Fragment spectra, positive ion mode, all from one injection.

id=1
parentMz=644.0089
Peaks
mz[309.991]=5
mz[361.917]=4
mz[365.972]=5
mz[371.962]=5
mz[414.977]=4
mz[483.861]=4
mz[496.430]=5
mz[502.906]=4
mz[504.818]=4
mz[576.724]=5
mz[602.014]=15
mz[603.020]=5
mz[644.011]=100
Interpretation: Likely inorganic or metal-containing ion. A better scan would help confirm this. Estimated probability 0.65. Elutes at 1.1 min.

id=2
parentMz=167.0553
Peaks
mz[107.080]=6
mz[109.075]=9
mz[115.003]=15 "C4H3O4+ (loss of CH8O2)"
mz[120.076]=11
mz[133.012]=71 "C4H5O5+ (loss of CH6O)"
mz[134.012]=8
mz[135.007]=9
mz[149.047]=9
mz[151.023]=100 "C4H7O6+ (loss of CH4)"
mz[152.030]=16
mz[153.019]=18
mz[154.023]=6
mz[156.997]=10
mz[167.057]=32 "precursor"
Interpretation: Likely formula C5H10O6 ([M+H]+, ion C5H11O6+). A better scan would help confirm this. Estimated probability 0.74. Elutes at 8.2 min.

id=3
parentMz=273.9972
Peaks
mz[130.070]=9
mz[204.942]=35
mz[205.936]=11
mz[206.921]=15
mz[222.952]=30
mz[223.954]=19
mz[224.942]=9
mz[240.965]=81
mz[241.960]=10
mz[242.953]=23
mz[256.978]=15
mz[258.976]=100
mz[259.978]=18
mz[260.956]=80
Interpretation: Likely inorganic or metal-containing ion. Estimated probability 0.80. Elutes at 8.2 min.

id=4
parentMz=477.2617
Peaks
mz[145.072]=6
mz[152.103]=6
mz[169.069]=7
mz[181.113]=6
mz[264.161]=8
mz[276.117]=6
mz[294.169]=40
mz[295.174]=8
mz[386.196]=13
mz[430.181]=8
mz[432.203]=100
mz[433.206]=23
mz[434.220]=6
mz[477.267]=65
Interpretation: Neutral losses: C2H7N to 432.203, C3H9NO2 to 386.196. Formula: undetermined. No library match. Elutes at 8.4 min.

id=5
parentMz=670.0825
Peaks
mz[97.028]=6 "C5H5O2+"
mz[152.057]=100
mz[184.111]=6
mz[201.121]=7
mz[212.100]=8
mz[229.155]=29
mz[307.030]=5
mz[327.165]=6
mz[343.194]=8
mz[379.230]=5
mz[423.239]=5
mz[586.240]=5
mz[622.024]=35
mz[623.049]=8
Interpretation: Tentative composition C19H26N7O16P2+. A better scan would help confirm this. Estimated probability 0.71. Elutes at 8.7 min.
Chance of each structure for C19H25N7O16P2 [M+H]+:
Nc1nc2c(ncn2C2OC(CO)C(OP(=O)(O)OCC3OC(n4ccc(=O)[nH]c4=O)C(O)C3OP(=O)(O)O)C2O)c(=O)[nH]1: 0.19
Nc1nc2c(ncn2C2OC(COP(=O)(O)O)C(O)C2OP(=O)(O)OCC2OC(n3ccc(=O)[nH]c3=O)C(O)C2O)c(=O)[nH]1: 0.08
Nc1nc2c(ncn2C2OC(COP(=O)(O)OP(=O)(O)OCC3OC(n4ccc(=O)[nH]c4=O)C(O)C3O)C(O)C2O)c(=O)[nH]1: 0.06
Nc1nc2c(ncn2C2OC(COP(=O)(O)OC3C(CO)OC(n4ccc(=O)[nH]c4=O)C3O)C(OP(=O)(O)O)C2O)c(=O)[nH]1: 0.04
Nc1nc2c(ncn2C2OC(COP(=O)(O)O)C(OP(=O)(O)OCC3OC(n4ccc(=O)[nH]c4=O)C(O)C3O)C2O)c(=O)[nH]1: 0.04
not listed: 0.59

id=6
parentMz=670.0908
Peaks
mz[152.057]=100
mz[152.115]=6
mz[153.056]=21 "C8H9O3+"
mz[174.037]=6
mz[227.064]=8
mz[243.051]=6
mz[289.016]=8
mz[350.979]=6
mz[403.048]=10
mz[421.075]=7
mz[488.534]=6
mz[540.000]=7
mz[622.031]=63 "C17H18N7O15P2+ (loss of C2H8O)"
mz[623.022]=11
Interpretation: Likely formula C19H25N7O16P2 ([M+H]+, ion C19H26N7O16P2+). Estimated probability 0.75. Elutes at 8.8 min.
Chance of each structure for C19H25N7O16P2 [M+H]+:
Nc1nc2c(ncn2C2OC(CO)C(OP(=O)(O)OCC3OC(n4ccc(=O)[nH]c4=O)C(O)C3OP(=O)(O)O)C2O)c(=O)[nH]1: 0.32
Nc1nc2c(ncn2C2OC(COP(=O)(O)O)C(O)C2OP(=O)(O)OCC2OC(n3ccc(=O)[nH]c3=O)C(O)C2O)c(=O)[nH]1: 0.08
Nc1nc2c(ncn2C2OC(COP(=O)(O)OP(=O)(O)OCC3OC(n4ccc(=O)[nH]c4=O)C(O)C3O)C(O)C2O)c(=O)[nH]1: 0.08
Nc1nc2c(ncn2C2OC(COP(=O)(O)O)C(OP(=O)(O)OCC3OC(n4ccc(=O)[nH]c4=O)C(O)C3O)C2O)c(=O)[nH]1: 0.07
Nc1nc2c(ncn2C2OC(COP(=O)(OCC3OC(n4ccc(=O)[nH]c4=O)C(O)C3O)OP(=O)(O)O)C(O)C2O)c(=O)[nH]1: 0.05
not listed: 0.40

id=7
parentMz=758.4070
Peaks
mz[136.060]=24
mz[199.106]=7
mz[217.135]=21 "C13H17N2O+"
mz[227.106]=26
mz[229.113]=6
mz[268.169]=8 "C18H22NO+"
mz[344.182]=100
mz[345.185]=11
mz[415.226]=6
mz[491.236]=11
mz[491.267]=13
mz[588.306]=27
mz[589.298]=7
mz[622.028]=23
Interpretation: Likely formula C37H55N7O10 ([M+H]+, ion C37H56N7O10+). Class: Carboxylic acids and derivatives. A better scan would help confirm this. Estimated probability 0.82. Elutes at 8.8 min.
Chance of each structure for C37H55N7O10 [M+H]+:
CC(NC(=O)C(N)C(C)C)C(=O)N1CCCC1C(=O)NC(Cc1ccccc1)C(=O)N1CCCC1C(=O)NC(CCC(=O)O)C(=O)NC(C(=O)O)C(C)C (in silico): 0.18
not listed: 0.82

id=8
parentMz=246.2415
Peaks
mz[106.068]=3
mz[115.060]=4
mz[135.031]=3
mz[158.062]=3
mz[182.084]=3
mz[184.213]=4
mz[186.108]=3
mz[186.186]=3 "C11H24NO+ (loss of C3H8O)"
mz[202.214]=5 "C12H28NO+ (loss of C2H4O)"
mz[203.220]=3
mz[228.234]=24 "C14H30NO+ (loss of H2O)"
mz[236.861]=3
mz[246.242]=100 "precursor"
Interpretation: The ion is C14H32NO2+. A better scan would help confirm this. Estimated probability 0.96. Elutes at 9.3 min.
Chance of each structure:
Myristic acid, CCCCCCCCCCCCCC(=O)O as [M+NH4]+: 0.16
2-[decyl(2-hydroxyethyl)amino]ethanol, CCCCCCCCCCN(CCO)CCO as [M+H]+: 0.04
not listed: 0.80

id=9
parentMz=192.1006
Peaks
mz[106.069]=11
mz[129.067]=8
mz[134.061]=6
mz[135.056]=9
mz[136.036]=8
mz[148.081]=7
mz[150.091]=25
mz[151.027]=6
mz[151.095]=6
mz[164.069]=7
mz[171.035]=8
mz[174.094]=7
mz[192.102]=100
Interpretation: The ion is C11H14NO2+. A better scan would help confirm this. Elutes at 9.3 min.

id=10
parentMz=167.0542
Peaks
mz[117.000]=7
mz[120.974]=7
mz[124.085]=7
mz[133.014]=60 "C4H5O5+ (loss of CH6O)"
mz[134.014]=13
mz[148.038]=8
mz[149.043]=23 "C5H9O5+ (loss of H2O)"
mz[150.980]=6
mz[151.025]=100 "C4H7O6+ (loss of CH4)"
mz[152.024]=51
mz[153.018]=16
mz[156.997]=12
Interpretation: Tentative composition C5H11O6+. A better scan would help confirm this. Estimated probability 0.82. Elutes at 9.3 min.
Chance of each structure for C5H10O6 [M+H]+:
Xylonic acid, O=C(O)C(O)C(O)C(O)CO: 0.25
Xylan,Birch, OC1OC(O)C(O)C(O)C1O: 0.03
not listed: 0.72

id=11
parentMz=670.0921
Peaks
mz[98.031]=12
mz[152.055]=100 "C4H10NO5+"
mz[167.027]=12
mz[319.048]=7
mz[460.972]=8
mz[493.144]=8
mz[506.977]=8
mz[507.934]=7
mz[510.061]=8
mz[515.221]=7
mz[602.243]=7
mz[622.022]=29
mz[623.022]=10
mz[667.363]=7
Interpretation: Tentative composition C19H26N7O16P2+. Estimated probability 0.58. Elutes at 9.4 min.
Chance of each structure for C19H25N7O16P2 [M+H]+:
Nc1nc2c(ncn2C2OC(CO)C(OP(=O)(O)OCC3OC(n4ccc(=O)[nH]c4=O)C(O)C3OP(=O)(O)O)C2O)c(=O)[nH]1: 0.23
Nc1nc2c(ncn2C2OC(COP(=O)(O)OP(=O)(O)OCC3OC(n4ccc(=O)[nH]c4=O)C(O)C3O)C(O)C2O)c(=O)[nH]1: 0.05
Nc1nc2c(ncn2C2OC(COP(=O)(O)O)C(OP(=O)(O)OCC3OC(n4ccc(=O)[nH]c4=O)C(O)C3O)C2O)c(=O)[nH]1: 0.05
Nc1nc2c(ncn2C2OC(COP(=O)(O)O)C(O)C2OP(=O)(O)OCC2OC(n3ccc(=O)[nH]c3=O)C(O)C2O)c(=O)[nH]1: 0.04
Nc1nc2c(ncn2C2OC(COP(=O)(OCC3OC(n4ccc(=O)[nH]c4=O)C(O)C3O)OP(=O)(O)O)C(O)C2O)c(=O)[nH]1: 0.03
not listed: 0.60

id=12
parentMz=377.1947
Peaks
mz[99.048]=8
mz[107.044]=10
mz[111.083]=10
mz[131.019]=6
mz[135.079]=100 "C9H11O+"
mz[139.077]=7 "C8H11O2+"
mz[209.119]=22 "C12H17O3+ from *C(C)(C)c1ccc(OCC(O)CO)cc1"
mz[210.129]=10
mz[252.951]=6
mz[333.057]=6
mz[333.160]=7
mz[337.978]=6
mz[357.026]=6
mz[375.222]=6
Interpretation: [M+H]+ of C21H28O6, probably Bisphenol A bis(2,3-dihydroxypropyl) ether, CC(C)(c1ccc(OCC(O)CO)cc1)c1ccc(OCC(O)CO)cc1. Estimated probability 0.83. Elutes at 9.6 min.
Chance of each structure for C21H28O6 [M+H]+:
Bisphenol A bis(2,3-dihydroxypropyl) ether, CC(C)(c1ccc(OCC(O)CO)cc1)c1ccc(OCC(O)CO)cc1: 0.83
not listed: 0.17

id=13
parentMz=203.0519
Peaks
mz[107.982]=3
mz[109.012]=9 "C6H5S+ (loss of C6H6O)"
mz[114.945]=4
mz[125.008]=2
mz[126.011]=7
mz[153.069]=3
mz[154.073]=7
mz[158.121]=3
mz[184.036]=4
mz[185.040]=60 "C12H9S+ (loss of H2O)"
mz[186.049]=100
mz[187.049]=6
mz[201.125]=3
mz[203.050]=14 "precursor"
Interpretation: Tentatively Diphenylsulfoxide, [O-][S+](c1ccccc1)c1ccccc1 (C12H10OS, [M+H]+). Class: Benzene and substituted derivatives. Estimated probability 0.67. Elutes at 10.2 min.
Chance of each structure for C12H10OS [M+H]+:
Diphenylsulfoxide, [O-][S+](c1ccccc1)c1ccccc1: 0.67
not listed: 0.33

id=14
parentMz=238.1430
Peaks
mz[109.064]=8 "C7H9O+"
mz[119.086]=5 "C9H11+"
mz[121.089]=4
mz[135.101]=3
mz[136.111]=23 "C9H14N+"
mz[137.102]=3
mz[148.074]=16
mz[149.083]=3
mz[150.129]=5 "C10H16N+ (loss of C3H4O3)"
mz[151.134]=3
mz[178.124]=100 "C11H16NO+ (loss of C2H4O2)"
mz[179.128]=9
mz[180.129]=3
mz[238.145]=16 "precursor"
Interpretation: Likely formula C13H19NO3 ([M+H]+, ion C13H20NO3+). Estimated probability 0.83. Elutes at 10.5 min.

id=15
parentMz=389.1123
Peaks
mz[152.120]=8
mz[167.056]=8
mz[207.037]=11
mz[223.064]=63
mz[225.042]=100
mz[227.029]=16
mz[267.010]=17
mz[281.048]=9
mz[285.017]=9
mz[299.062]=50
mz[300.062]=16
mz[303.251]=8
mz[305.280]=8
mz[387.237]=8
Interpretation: Tentative composition C20H16F3N2O3+. Estimated probability 0.69. Elutes at 11.3 min.
Chance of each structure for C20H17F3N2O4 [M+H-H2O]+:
floctafenine, O=C(OCC(O)CO)c1ccccc1Nc1ccnc2c(C(F)(F)F)cccc12: 0.22
not listed: 0.78

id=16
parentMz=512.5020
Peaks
mz[106.087]=6 "C4H12NO2+"
mz[121.099]=7
mz[211.136]=6
mz[228.230]=6 "C14H30NO+"
mz[255.232]=10 "C16H31O2+"
mz[256.221]=6
mz[256.265]=100 "C16H34NO+"
mz[257.264]=12
mz[274.275]=9 "C16H36NO2+"
mz[283.265]=66 "C18H35O2+"
mz[284.262]=9
mz[311.289]=8
mz[365.162]=6
mz[512.504]=43 "precursor"
Interpretation: Tentative composition C32H66NO3+. Estimated probability 0.60. Elutes at 11.3 min.

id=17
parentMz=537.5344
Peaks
mz[256.263]=6 "C16H34NO+"
mz[281.295]=17 "C18H37N2+"
mz[282.281]=100 "C18H36NO+"
mz[283.282]=21
mz[284.294]=15 "C18H38NO+"
mz[286.053]=4
mz[310.306]=5
mz[311.291]=8 "C20H39O2+"
mz[461.281]=11
mz[462.287]=6
mz[463.284]=5
mz[485.326]=8
mz[535.301]=5
mz[537.530]=4 "precursor"
Interpretation: Tentatively N-[2-(hexadecanoylamino)ethyl]hexadecanamide, CCCCCCCCCCCCCCCC(=O)NCCNC(=O)CCCCCCCCCCCCCCC or a related isomer (C34H68N2O2, [M+H]+). Class: Fatty Acyls. A better scan would help confirm this. Estimated probability 0.67. Elutes at 11.5 min.
Chance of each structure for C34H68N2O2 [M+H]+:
N-[2-(hexadecanoylamino)ethyl]hexadecanamide, CCCCCCCCCCCCCCCC(=O)NCCNC(=O)CCCCCCCCCCCCCCC: 0.67
not listed: 0.33

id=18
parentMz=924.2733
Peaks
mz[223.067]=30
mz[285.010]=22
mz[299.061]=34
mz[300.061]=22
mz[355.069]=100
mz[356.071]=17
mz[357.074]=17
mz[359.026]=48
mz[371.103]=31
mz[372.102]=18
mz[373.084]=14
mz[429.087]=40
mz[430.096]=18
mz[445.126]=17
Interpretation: Likely siloxane background ion. Estimated probability 0.95. Elutes at 11.6 min.

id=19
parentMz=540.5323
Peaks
mz[123.044]=7
mz[256.263]=87 "C16H34NO+"
mz[257.266]=13
mz[274.274]=12 "C16H36NO2+"
mz[281.295]=18
mz[282.279]=58 "C18H36NO+"
mz[283.281]=33
mz[284.291]=36
mz[299.307]=9
mz[311.293]=100 "C20H39O2+"
mz[312.299]=10
mz[461.281]=13
mz[462.278]=8
mz[540.536]=48 "precursor"
Interpretation: The ion is C34H70NO3+. A better scan would help confirm this. Estimated probability 0.95. Elutes at 11.6 min.

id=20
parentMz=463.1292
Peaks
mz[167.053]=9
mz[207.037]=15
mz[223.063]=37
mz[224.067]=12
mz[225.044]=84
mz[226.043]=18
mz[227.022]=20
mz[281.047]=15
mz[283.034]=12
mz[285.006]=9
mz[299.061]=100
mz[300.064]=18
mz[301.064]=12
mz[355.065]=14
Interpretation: Formula: undetermined. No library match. Elutes at 11.6 min.

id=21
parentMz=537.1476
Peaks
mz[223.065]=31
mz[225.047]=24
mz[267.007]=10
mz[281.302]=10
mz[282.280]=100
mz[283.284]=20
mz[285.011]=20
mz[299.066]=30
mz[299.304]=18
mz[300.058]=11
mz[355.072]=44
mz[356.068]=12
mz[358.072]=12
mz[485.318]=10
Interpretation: Likely siloxane background ion. A better scan would help confirm this. Estimated probability 0.91. Elutes at 12.0 min.

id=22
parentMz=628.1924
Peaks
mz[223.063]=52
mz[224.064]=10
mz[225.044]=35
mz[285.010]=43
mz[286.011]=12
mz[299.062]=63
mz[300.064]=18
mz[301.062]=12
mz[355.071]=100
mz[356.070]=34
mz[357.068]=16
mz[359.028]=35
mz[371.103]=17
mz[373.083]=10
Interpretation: Likely siloxane background ion. Estimated probability 0.95. Elutes at 12.4 min.

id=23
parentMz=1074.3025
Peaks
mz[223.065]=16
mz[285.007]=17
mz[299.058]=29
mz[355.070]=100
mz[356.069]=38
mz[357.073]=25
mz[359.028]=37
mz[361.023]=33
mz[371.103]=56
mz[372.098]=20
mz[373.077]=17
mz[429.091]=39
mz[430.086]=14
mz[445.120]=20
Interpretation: Likely siloxane background ion. Estimated probability 0.95. Elutes at 12.5 min.

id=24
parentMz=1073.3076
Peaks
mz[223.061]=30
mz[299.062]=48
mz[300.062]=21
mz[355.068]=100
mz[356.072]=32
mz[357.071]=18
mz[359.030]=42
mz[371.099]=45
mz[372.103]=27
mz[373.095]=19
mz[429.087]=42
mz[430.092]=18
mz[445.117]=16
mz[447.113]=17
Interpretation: Likely siloxane background ion. Estimated probability 0.95. Elutes at 12.5 min.

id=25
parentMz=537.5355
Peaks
mz[254.242]=3
mz[281.292]=16 "C18H37N2+"
mz[282.280]=100 "C18H36NO+"
mz[283.283]=21
mz[285.047]=3
mz[299.305]=17 "C18H39N2O+"
mz[461.275]=3
Interpretation: Tentatively N-[2-(hexadecanoylamino)ethyl]hexadecanamide, CCCCCCCCCCCCCCCC(=O)NCCNC(=O)CCCCCCCCCCCCCCC or a related isomer (C34H68N2O2, [M+H]+). Class: Fatty Acyls. Estimated probability 0.66. Elutes at 12.6 min.
Chance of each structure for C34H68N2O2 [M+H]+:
N-[2-(hexadecanoylamino)ethyl]hexadecanamide, CCCCCCCCCCCCCCCC(=O)NCCNC(=O)CCCCCCCCCCCCCCC: 0.66
not listed: 0.34

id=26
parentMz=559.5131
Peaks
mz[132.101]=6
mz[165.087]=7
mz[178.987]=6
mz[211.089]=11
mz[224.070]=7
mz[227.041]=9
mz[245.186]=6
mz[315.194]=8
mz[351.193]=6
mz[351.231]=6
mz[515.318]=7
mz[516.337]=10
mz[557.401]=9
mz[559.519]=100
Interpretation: The ion is C34H68N2NaO2+. Another ion of the same compound would help confirm this. Elutes at 12.6 min.

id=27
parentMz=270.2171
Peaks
mz[98.062]=18
mz[100.080]=10
mz[140.105]=10 "C8H14NO+"
mz[167.114]=7
mz[168.103]=15 "C9H14NO2+"
mz[179.118]=15
mz[200.118]=7
mz[207.147]=15 "C12H19N2O+ (loss of C2H9NO)"
mz[210.115]=9
mz[224.127]=10
mz[225.161]=100 "C12H21N2O2+ (loss of C2H7N)"
mz[226.141]=18
mz[230.132]=7
mz[268.143]=13
Interpretation: Likely formula C14H27N3O2 ([M+H]+, ion C14H28N3O2+). Estimated probability 0.73. Elutes at 12.6 min.

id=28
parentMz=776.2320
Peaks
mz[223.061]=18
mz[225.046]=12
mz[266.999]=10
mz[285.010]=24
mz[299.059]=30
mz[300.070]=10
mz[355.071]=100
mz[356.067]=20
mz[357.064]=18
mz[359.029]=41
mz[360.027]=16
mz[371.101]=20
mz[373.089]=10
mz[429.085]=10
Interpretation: Likely siloxane background ion. Estimated probability 0.95. Elutes at 12.6 min.

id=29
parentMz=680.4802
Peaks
mz[383.138]=9 "C22H24O4P+"
mz[439.195]=10
mz[440.209]=8
mz[495.265]=100 "C30H40O4P+"
mz[496.269]=27
mz[551.264]=5
mz[551.328]=78 "C34H48O4P+"
mz[552.332]=35
mz[607.385]=63 "C38H56O4P+ (loss of C4H11N)"
mz[608.392]=24 "C37H55NO4P+ (loss of C5H12)"
mz[663.456]=41 "C42H64O4P+ (loss of NH3)"
mz[664.456]=13 "C41H63NO4P+ (loss of CH4)"
mz[677.307]=6
mz[677.428]=8
Interpretation: Tentative composition C42H67NO4P+. Class: Organic phosphoric acids and derivatives. Estimated probability 0.86. Elutes at 12.7 min.

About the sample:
Instrument: maXis
Material: tetrodotoxin
Run type: standard
Dataset: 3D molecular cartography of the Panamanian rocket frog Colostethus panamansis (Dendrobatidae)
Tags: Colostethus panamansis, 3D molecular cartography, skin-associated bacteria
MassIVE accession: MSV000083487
